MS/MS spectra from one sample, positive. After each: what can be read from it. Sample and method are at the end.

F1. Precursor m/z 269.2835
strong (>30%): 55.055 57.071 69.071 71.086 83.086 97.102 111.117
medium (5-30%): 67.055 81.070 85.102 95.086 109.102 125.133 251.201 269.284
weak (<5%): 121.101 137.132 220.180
A weak lead: FOH 18:1, C18H36O, [M+H]+. Eluted at 0.1 min.
Peak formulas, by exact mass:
269.284 C18H37O+ (precursor)
125.133 C9H17+ (loss of C9H20O)
111.117 C8H15+ (loss of C10H22O)
109.102 C8H13+ (loss of C10H24O)
97.102 C7H13+ (loss of C11H24O)
95.086 C7H11+ (loss of C11H26O)
85.102 C6H13+ (loss of C12H24O)
83.086 C6H11+ (loss of C12H26O)
81.070 C6H9+ (loss of C12H28O)
71.086 C5H11+ (loss of C13H26O)
69.071 C5H9+
67.055 C5H7+
57.071 C4H9+
55.055 C4H7+

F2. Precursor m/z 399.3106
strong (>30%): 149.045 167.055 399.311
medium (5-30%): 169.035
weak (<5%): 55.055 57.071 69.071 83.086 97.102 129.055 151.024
Reads as siloxane background ion. Eluted at 0.1 min.

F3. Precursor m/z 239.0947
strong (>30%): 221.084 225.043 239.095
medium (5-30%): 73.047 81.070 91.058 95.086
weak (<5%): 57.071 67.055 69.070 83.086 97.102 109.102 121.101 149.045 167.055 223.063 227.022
Probably not a sample metabolite as such: magnesium adduct ion, MgC11H19O2S+. Eluted at 0.1 min.

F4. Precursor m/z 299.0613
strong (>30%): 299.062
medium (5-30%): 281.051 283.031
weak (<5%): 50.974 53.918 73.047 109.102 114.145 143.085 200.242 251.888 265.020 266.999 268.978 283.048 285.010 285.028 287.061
Reads as metal adduct ion. Eluted at 0.1 min.

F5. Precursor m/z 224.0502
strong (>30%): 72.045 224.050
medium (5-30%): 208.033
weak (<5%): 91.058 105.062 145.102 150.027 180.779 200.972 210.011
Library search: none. No confident formula. Low-mass fragments fit 72.045 C3H6NO+. Eluted at 0.1 min.

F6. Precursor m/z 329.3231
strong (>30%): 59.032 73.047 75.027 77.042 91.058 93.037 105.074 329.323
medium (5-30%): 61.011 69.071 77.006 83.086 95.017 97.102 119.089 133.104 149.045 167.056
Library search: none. No confident formula. Low-mass fragments fit 97.102 C7H13+, 83.086 C6H11+, 69.071 C5H9+. Eluted at 0.1 min.

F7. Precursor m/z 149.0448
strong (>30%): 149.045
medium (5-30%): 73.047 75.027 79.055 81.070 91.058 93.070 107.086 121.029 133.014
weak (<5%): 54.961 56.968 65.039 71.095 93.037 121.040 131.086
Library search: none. No confident formula. Low-mass fragments fit 79.055 C6H7+. Eluted at 0.1 min.

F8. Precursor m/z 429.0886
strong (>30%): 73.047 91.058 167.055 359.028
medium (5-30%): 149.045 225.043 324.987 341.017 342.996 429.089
Reads as siloxane background ion. Eluted at 0.1 min.

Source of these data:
Instrument: Q Exactive
Run type: blank
Method: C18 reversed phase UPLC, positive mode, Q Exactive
Title: Massive Cotton pos gutcontent faeces
Accession: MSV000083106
